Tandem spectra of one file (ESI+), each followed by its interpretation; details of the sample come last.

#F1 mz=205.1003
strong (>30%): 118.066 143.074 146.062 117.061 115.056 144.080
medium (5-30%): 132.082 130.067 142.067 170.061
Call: Likely Tryptophan, NC(Cc1c[nH]c2ccccc12)C(=O)O (C11H12N2O2, [M+H]+). Likely class: Indoles and derivatives. Retention 1.2 min.
Assigned peaks: 115.056 = C9H7+ loss of C2H6N2O2 | 118.066 = C8H8N+ loss of C3H5NO2 | 130.067 = C9H8N+ indolylmethyl (quinolinium) | 132.082 = C9H10N+ loss of C2H3NO2 | 142.067 = C10H8N+ loss of CH5NO2 | 146.062 = C9H8NO+ loss of C2H5NO | 170.061 = C11H8NO+ loss of H2O + NH3
Ranked candidates for C11H12N2O2 [M+H]+: 72% Tryptophan, NC(Cc1c[nH]c2ccccc12)C(=O)O | 28% none of these

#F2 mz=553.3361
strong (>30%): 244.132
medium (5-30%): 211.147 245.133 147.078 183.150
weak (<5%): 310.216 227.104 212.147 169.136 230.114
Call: [M+H]+ of C26H44N6O7; a weak lead is CC(C)CC(N)C(=O)N1CCCC1C(=O)NC(C(=O)N1CCCC1C(=O)NC(CCC(N)=O)C(=O)O)C(C)C or something close to it. Retention 2.7 min.
Assigned peaks: 147.078 = C5H11N2O3+ | 183.150 = C10H19N2O+
Ranked candidates for C26H44N6O7 [M+H]+: 54% CC(C)CC(N)C(=O)N1CCCC1C(=O)NC(C(=O)N1CCCC1C(=O)NC(CCC(N)=O)C(=O)O)C(C)C | 7% CCC(C)C(N)C(=O)N1CCCC1C(=O)NC(C(=O)N1CCCC1C(=O)NC(CCC(N)=O)C(=O)O)C(C)C (in silico) | 39% none of these

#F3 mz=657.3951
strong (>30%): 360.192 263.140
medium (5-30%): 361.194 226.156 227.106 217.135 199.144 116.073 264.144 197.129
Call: [M+H]+ of C34H52N6O7; a weak lead is CC(C)C(N)C(=O)NC(C(=O)NC(C(=O)N1CCCC1C(=O)N1CCCC1C(=O)NC(Cc1ccccc1)C(=O)O)C(C)C)C(C)C or something close to it. Likely class: Polypeptides. This scan alone may not settle the call. Retention 4.0 min.
Assigned peaks: 116.073 = C5H10NO2+ | 197.129 = C10H17N2O2+ | 217.135 = C13H17N2O+ | 226.156 = C11H20N3O2+ | 263.140 = C14H19N2O3+
Ranked candidates for C34H52N6O7 [M+H]+: 61% CC(C)C(N)C(=O)NC(C(=O)NC(C(=O)N1CCCC1C(=O)N1CCCC1C(=O)NC(Cc1ccccc1)C(=O)O)C(C)C)C(C)C | 39% none of these

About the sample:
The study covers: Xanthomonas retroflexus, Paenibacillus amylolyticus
Instrument: microTOF LC
Time: 24 h
Medium: 50% tryptic soy agar
Extract: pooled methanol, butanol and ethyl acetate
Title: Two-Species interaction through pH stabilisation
Keywords: Metabolomics, Bacteria
MassIVE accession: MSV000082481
